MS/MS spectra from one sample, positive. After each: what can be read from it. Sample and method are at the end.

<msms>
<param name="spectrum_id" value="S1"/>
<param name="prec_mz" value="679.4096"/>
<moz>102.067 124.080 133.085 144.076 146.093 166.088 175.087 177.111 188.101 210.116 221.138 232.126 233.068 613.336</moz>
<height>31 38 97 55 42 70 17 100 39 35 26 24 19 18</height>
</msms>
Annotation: Tentative composition C30H63O16+. A better scan would help confirm this. Elutes at 6.4 min.

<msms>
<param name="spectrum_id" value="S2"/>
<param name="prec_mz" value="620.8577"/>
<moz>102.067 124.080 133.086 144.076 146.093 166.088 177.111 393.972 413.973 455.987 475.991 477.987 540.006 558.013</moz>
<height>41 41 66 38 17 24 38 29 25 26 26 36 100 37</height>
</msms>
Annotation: Likely inorganic or metal-containing ion. A better scan would help confirm this. (p = 0.78). Elutes at 5.9 min.

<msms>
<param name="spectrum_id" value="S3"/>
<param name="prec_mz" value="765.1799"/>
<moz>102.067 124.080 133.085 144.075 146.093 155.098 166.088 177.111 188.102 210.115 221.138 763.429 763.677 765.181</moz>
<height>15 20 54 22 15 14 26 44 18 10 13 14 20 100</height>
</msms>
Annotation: Small ions: 144.075 C5H10N3O2+. Formula: undetermined. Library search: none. Elutes at 6.1 min.

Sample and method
Source: Homo sapiens
MS platform: maXis
Preparation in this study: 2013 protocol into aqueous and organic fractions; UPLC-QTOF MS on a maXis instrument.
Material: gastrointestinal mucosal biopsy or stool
Method: aqueous extract, maXis
Dataset: Human dataset
Tags: Human, Gastrointestinal tract
Accession: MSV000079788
